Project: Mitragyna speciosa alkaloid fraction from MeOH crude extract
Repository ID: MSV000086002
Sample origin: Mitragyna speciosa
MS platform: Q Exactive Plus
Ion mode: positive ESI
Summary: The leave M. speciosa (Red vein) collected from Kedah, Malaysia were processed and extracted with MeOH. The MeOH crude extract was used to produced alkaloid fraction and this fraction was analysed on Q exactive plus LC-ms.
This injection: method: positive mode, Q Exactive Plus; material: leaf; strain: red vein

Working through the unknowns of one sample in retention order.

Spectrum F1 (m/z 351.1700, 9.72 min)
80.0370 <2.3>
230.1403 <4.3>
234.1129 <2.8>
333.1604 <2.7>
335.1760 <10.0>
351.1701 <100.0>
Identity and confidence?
The ion is C21H23N2O3+.
Peak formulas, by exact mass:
- 80.0370: C4H4N2+•
- 230.1403: C14H18N2O+•
- 234.1129: C13H16NO3+
- 333.1604: C21H21N2O2+ (H2O lost)
- 351.1701: precursor
Chance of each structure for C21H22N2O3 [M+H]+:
- 18% CCC(=NO)c1cc(C)nc2c(-c3ccc(OC)cc3OC)cccc12
- 14% Pseudostrychnine, O=C1CC2OCC=C3CN4CCC56c7ccccc7N1C5C2C3CC46O
- 68% something else

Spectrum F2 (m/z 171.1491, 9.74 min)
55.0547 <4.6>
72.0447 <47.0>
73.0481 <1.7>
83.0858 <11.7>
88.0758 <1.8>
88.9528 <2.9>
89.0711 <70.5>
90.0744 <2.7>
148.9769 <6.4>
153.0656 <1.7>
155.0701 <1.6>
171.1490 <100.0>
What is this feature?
C9H19N2O+; most likely C9H18N2O as [M+H]+. No structure assigned.
Peak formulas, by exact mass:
- 55.0547: C4H7+
- 72.0447: C3H6NO+ (C6H13N lost)
- 83.0858: C6H11+ (C3H8N2O lost)
- 89.0711: C3H9N2O+ (C6H10 lost)
- 171.1490: precursor
Chance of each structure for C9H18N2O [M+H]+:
- 14% 3-Cyclohexyl-1,1-dimethylurea, CN(C)C(=O)NC1CCCCC1
- 86% something else

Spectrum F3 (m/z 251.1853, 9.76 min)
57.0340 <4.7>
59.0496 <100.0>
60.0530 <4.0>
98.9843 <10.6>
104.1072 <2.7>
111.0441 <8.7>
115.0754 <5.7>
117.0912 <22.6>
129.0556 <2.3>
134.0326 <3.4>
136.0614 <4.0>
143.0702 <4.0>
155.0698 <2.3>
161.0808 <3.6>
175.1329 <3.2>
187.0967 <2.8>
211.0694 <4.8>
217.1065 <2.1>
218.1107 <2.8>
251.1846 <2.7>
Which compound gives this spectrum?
[M+H]+ of C12H26O5; best candidate, uncertain: Tetrapropylene glycol, CC(O)COC(C)COC(C)COC(C)CO. Class: Organooxygen compounds.
Peak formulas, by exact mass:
- 57.0340: C3H5O+
- 59.0496: C3H7O+
- 111.0441: C6H7O2+
- 115.0754: C6H11O2+
- 117.0912: C6H13O2+
- 251.1846: precursor
Chance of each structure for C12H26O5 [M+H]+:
- 50% Tetrapropylene glycol, CC(O)COC(C)COC(C)COC(C)CO
- 7% CC(O)COCC(C)OC(C)COCC(C)O
- 6% 1-[2-[2-(2-hydroxypropoxy)propoxy]propoxy]propan-2-ol, CC(O)COCC(C)OCC(C)OCC(C)O
- 4% 3-[3-[3-(3-hydroxypropoxy)propoxy]propoxy]propan-1-ol, OCCCOCCCOCCCOCCCO
- 33% something else

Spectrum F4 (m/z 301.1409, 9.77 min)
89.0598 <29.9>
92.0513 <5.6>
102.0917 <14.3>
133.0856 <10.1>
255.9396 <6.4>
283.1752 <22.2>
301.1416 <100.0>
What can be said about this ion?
Low-mass fragments fit 102.0917 C5H12NO+, 89.0598 C4H9O2+. Possible markers: 89.0598 (polyethylene glycol unit).

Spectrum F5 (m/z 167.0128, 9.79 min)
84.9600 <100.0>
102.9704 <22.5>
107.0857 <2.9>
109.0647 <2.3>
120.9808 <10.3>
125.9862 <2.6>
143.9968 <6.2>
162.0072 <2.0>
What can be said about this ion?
Likely inorganic or metal-containing ion.

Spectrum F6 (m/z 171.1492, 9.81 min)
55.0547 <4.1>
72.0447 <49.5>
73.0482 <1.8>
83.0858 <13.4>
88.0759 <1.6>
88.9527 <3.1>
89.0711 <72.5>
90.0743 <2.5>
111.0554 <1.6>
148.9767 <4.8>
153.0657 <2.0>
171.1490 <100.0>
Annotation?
C9H19N2O+; most likely C9H18N2O as [M+H]+. No structure assigned.
Peak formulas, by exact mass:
- 55.0547: C4H7+
- 72.0447: C3H6NO+ (C6H13N lost)
- 83.0858: C6H11+ (C3H8N2O lost)
- 89.0711: C3H9N2O+ (C6H10 lost)
- 171.1490: precursor
Chance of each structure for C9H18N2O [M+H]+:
- 14% 3-Cyclohexyl-1,1-dimethylurea, CN(C)C(=O)NC1CCCCC1
- 86% something else

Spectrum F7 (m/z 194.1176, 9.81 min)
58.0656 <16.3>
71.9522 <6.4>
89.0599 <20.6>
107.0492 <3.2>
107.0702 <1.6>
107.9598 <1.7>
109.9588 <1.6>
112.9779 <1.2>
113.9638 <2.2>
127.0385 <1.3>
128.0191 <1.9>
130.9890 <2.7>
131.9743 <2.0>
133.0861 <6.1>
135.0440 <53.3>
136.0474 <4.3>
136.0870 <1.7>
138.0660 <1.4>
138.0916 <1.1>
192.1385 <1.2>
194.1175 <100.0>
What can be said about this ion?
Ion formula probably C11H16NO2+. May be an in-source fragment.
Peak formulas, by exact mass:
- 58.0656: C3H8N+
- 107.0492: C7H7O+ (C4H9NO lost)
- 135.0440: C8H7O2+ (C3H9N lost)
- 194.1175: precursor

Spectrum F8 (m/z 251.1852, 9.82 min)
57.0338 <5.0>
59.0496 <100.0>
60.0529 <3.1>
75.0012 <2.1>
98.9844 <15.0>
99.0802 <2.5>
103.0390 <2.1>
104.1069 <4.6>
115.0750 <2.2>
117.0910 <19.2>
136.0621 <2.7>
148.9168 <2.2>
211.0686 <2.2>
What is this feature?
[M+H]+ of C12H26O5; best candidate, uncertain: Tetrapropylene glycol, CC(O)COC(C)COC(C)COC(C)CO. Class: Organooxygen compounds.
Peak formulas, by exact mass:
- 57.0338: C3H5O+
- 59.0496: C3H7O+
- 117.0910: C6H13O2+
Chance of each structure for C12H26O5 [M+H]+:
- 52% Tetrapropylene glycol, CC(O)COC(C)COC(C)COC(C)CO
- 7% CC(O)COCC(C)OC(C)COCC(C)O
- 6% 1-[2-[2-(2-hydroxypropoxy)propoxy]propoxy]propan-2-ol, CC(O)COCC(C)OCC(C)OCC(C)O
- 4% 3-[3-[3-(3-hydroxypropoxy)propoxy]propoxy]propan-1-ol, OCCCOCCCOCCCOCCCO
- 31% something else

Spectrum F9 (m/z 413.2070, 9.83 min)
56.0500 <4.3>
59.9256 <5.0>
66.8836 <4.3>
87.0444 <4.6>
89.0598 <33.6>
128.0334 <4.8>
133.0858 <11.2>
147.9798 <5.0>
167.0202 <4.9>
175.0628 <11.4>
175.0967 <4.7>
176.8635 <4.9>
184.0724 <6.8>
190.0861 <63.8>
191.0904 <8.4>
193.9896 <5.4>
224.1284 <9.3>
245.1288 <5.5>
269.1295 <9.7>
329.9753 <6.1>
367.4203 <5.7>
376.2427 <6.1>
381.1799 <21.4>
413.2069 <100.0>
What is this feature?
Ion formula probably C23H29N2O5+.
Peak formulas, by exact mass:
- 56.0500: C3H6N+
- 87.0444: C4H7O2+
- 128.0334: C5H6NO3+
- 175.0628: C10H9NO2+•
- 175.0967: C8H15O4+
- 184.0724: C9H12O4+•
- 190.0861: C11H12NO2+
- 224.1284: C12H18NO3+
- 245.1288: C14H17N2O2+
- 269.1295: C16H17N2O2+
- 381.1799: C22H25N2O4+ (CH4O lost)
- 413.2069: precursor
Chance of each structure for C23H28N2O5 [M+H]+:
- 17% C=CC1CN2CCC3(C(=O)Nc4cccc(OC)c43)C2CC1C(=COC)C(=O)OC
- 9% C=CC1CN2CCC3(O)C(=Nc4cccc(OC)c43)C2CC1C(=COC)C(=O)OC
- 74% something else

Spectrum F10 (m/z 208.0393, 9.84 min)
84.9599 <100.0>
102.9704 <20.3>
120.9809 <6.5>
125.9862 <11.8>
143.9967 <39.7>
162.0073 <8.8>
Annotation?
Probably not a sample metabolite as such: calcium adduct ion, CaC7H10N3O2+.

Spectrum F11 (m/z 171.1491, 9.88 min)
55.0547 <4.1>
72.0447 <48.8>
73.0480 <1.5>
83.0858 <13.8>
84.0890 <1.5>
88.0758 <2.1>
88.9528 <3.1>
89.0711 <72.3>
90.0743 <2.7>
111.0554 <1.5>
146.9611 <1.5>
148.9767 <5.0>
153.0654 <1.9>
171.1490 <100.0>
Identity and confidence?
C9H19N2O+; most likely C9H18N2O as [M+H]+. No structure assigned.
Peak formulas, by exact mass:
- 55.0547: C4H7+
- 72.0447: C3H6NO+ (C6H13N lost)
- 83.0858: C6H11+ (C3H8N2O lost)
- 89.0711: C3H9N2O+ (C6H10 lost)
- 171.1490: precursor
Chance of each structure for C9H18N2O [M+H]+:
- 14% 3-Cyclohexyl-1,1-dimethylurea, CN(C)C(=O)NC1CCCCC1
- 86% something else

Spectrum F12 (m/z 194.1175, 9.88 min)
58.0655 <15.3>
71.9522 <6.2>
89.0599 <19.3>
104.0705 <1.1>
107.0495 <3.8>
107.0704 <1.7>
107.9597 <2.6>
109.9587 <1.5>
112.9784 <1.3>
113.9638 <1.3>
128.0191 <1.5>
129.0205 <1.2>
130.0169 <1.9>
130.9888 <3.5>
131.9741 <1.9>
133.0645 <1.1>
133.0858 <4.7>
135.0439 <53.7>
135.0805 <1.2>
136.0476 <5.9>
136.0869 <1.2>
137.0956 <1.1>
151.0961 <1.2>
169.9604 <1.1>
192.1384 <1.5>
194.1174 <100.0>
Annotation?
Ion formula probably C11H16NO2+. This spectrum alone may not be enough to confirm it.
Peak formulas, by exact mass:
- 58.0655: C3H8N+
- 107.0495: C7H7O+ (C4H9NO lost)
- 135.0439: C8H7O2+ (C3H9N lost)
- 194.1174: precursor
Chance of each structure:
- 18% (4-carboxyphenyl)methyl-trimethylazanium, C[N+](C)(C)Cc1ccc(C(=O)O)cc1 as [M]+
- 13% (3-carboxyphenyl)methyl-trimethylazanium, C[N+](C)(C)Cc1cccc(C(=O)O)c1 as [M]+
- 4% 1,3-Benzodioxolylbutanamine, CCC(N)Cc1ccc2c(c1)OCO2 as [M+H]+
- 65% something else

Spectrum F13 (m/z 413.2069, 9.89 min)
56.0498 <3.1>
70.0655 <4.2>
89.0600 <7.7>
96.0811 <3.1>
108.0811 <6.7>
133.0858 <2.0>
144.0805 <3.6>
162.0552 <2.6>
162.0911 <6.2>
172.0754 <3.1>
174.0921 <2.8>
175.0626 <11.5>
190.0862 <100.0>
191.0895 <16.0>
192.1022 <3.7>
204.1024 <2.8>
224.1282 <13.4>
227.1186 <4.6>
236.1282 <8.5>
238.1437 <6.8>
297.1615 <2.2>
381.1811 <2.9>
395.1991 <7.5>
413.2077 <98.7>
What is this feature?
[M+H]+ of C23H28N2O5; a weak lead is C=CC1CN2CCC3(O)C(=Nc4cccc(OC)c43)C2CC1C(=COC)C(=O)OC or something close to it. Class: Corynanthean-type alkaloids.
Peak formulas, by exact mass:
- 70.0655: C4H8N+
- 108.0811: C7H10N+
- 162.0911: C10H12NO+
- 175.0626: C10H9NO2+•
- 190.0862: C11H12NO2+
- 224.1282: C12H18NO3+
- 227.1186: C14H15N2O+
- 236.1282: C13H18NO3+
- 238.1437: C13H20NO3+
- 395.1991: C23H27N2O4+ (H2O lost)
- 413.2077: precursor

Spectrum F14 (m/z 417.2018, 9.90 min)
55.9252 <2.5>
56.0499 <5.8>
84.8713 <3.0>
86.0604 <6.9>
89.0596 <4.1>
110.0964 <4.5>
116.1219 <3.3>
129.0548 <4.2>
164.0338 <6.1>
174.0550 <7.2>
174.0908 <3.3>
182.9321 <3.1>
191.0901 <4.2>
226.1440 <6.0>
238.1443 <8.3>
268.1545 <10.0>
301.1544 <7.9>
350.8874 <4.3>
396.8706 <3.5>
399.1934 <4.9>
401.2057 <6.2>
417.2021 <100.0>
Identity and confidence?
Ion formula probably C22H29N2O6+.
Peak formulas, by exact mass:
- 56.0499: C3H6N+
- 86.0604: C4H8NO+
- 110.0964: C7H12N+
- 129.0548: C6H9O3+
- 164.0338: C8H6NO3+
- 174.0550: C10H8NO2+
- 174.0908: C11H12NO+
- 226.1440: C12H20NO3+
- 238.1443: C13H20NO3+
- 268.1545: C14H22NO4+
- 301.1544: C17H21N2O3+
- 399.1934: C22H27N2O5+ (H2O lost)
- 417.2021: precursor

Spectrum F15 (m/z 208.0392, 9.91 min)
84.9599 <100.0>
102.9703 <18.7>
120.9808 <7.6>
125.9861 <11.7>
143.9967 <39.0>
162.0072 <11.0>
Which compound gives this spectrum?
Probably not a sample metabolite as such: calcium adduct ion, CaC7H10N3O2+.

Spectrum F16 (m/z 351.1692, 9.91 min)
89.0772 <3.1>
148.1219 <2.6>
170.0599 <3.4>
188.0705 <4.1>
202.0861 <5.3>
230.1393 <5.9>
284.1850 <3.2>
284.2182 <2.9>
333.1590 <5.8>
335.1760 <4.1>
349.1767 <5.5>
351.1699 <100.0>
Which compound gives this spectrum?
Ion formula probably C21H23N2O3+. A better scan would help confirm this.
